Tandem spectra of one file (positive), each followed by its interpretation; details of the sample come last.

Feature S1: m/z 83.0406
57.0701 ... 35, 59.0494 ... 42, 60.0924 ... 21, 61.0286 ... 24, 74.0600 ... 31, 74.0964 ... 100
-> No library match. Formula: undetermined. The spectrum may be mixed. Eluted at 1771 s. CE 53.

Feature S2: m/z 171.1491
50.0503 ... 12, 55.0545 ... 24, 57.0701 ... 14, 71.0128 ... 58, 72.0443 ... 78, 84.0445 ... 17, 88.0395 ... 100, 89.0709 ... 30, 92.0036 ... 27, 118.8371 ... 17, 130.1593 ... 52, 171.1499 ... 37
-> Composition C9H19N2O+; not identified further. A better scan would help confirm this. Some main peaks are unassigned, so the spectrum may be mixed. Eluted at 1980 s. CE 53.

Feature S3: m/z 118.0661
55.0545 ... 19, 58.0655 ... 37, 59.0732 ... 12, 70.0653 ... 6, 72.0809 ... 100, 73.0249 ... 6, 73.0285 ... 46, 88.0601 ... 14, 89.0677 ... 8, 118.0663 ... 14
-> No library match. Formula: undetermined. The spectrum may be mixed. Eluted at 1379 s. CE 53.

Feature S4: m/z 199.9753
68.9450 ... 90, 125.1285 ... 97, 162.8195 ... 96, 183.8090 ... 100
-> Likely inorganic or metal-containing ion. Eluted at 1755 s. CE 53.

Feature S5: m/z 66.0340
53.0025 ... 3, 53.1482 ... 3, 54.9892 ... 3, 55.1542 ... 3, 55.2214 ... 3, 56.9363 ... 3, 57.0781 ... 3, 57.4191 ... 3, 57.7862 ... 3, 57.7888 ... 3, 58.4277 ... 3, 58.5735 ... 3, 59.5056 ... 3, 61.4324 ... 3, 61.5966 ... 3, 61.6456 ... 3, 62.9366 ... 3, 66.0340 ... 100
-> Ion formula probably C4H4N+. Another ion of the same compound would help confirm this. Eluted at 1732 s. CE 53.

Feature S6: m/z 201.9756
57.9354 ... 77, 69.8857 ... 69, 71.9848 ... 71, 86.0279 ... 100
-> Likely inorganic or metal-containing ion. Eluted at 1417 s. CE 53.

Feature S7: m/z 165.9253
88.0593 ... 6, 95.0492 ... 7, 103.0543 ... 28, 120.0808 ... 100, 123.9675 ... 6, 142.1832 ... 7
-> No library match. Formula: undetermined. The spectrum may be mixed. Eluted at 1630 s. CE 53.

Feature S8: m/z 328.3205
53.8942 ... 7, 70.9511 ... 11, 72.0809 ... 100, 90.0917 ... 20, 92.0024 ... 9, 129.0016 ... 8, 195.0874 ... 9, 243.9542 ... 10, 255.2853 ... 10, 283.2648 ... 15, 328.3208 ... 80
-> Ion C20H42NO2+, likely [M+H]+ of C20H41NO2; structure open. Likely class: Fatty Acyls. A better scan would help confirm this. Eluted at 1706 s. CE 53.
Ranked candidates for C20H41NO2 [M+H]+: 15% 2-(dimethylamino)ethyl hexadecanoate, CCCCCCCCCCCCCCCC(=O)OCCN(C)C | 8% 1-(dimethylamino)ethyl hexadecanoate, CCCCCCCCCCCCCCCC(=O)OC(C)N(C)C | 77% other
Peak formulas, by exact mass: 72.0809 = C4H10N+ | 90.0917 = C4H12NO+ | 328.3208 = precursor

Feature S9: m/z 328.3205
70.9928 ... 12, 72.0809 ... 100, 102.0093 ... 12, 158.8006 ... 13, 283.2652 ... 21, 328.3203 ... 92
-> Ion formula probably C20H42NO2+. Eluted at 1864 s. CE 53.
Ranked candidates for C20H41NO2 [M+H]+: 30% 2-(dimethylamino)ethyl hexadecanoate, CCCCCCCCCCCCCCCC(=O)OCCN(C)C | 70% other
Peak formulas, by exact mass: 72.0809 = C4H10N+ | 328.3203 = precursor

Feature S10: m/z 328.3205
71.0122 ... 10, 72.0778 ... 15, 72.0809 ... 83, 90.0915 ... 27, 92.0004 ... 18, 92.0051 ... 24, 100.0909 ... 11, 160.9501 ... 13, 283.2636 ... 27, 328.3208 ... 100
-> Ion formula probably C20H42NO2+. Eluted at 1356 s. CE 53.
Peak formulas, by exact mass: 71.0122 = C3H3O2+ | 72.0809 = C4H10N+ | 90.0915 = C4H12NO+ | 283.2636 = C18H35O2+ | 328.3208 = precursor

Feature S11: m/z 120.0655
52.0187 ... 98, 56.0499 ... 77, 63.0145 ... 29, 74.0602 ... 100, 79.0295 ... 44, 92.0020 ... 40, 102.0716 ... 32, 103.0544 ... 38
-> [M+H]+ of C4H9NO3; a weak lead is threonine, CC(O)C(N)C(=O)O or something close to it. Likely class: Carboxylic acids and derivatives. The spectrum may be mixed. Eluted at 1408 s. CE 53.
Ranked candidates for C4H9NO3 [M+H]+: 30% threonine, CC(O)C(N)C(=O)O | 10% O=C(O)CNCCO | 7% Homoserine, NC(CCO)C(=O)O | 53% other
Peak formulas, by exact mass: 52.0187 = C3H2N+ | 56.0499 = C3H6N+ | 74.0602 = C3H8NO+

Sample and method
Instrument: Thermo Q Exactive Orbitrap
Study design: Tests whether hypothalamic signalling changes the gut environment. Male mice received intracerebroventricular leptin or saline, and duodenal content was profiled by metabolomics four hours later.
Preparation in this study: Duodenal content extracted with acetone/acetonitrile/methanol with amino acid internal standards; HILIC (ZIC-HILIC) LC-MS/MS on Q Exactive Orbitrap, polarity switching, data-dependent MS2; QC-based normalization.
Sample metadata: run type: pooled QC; material: Duodenum; chromatography: HILIC; Merck SeQuant ZIC-HILIC (150 x 2.1 mm, 5 µm); sample source: Quality Control
Data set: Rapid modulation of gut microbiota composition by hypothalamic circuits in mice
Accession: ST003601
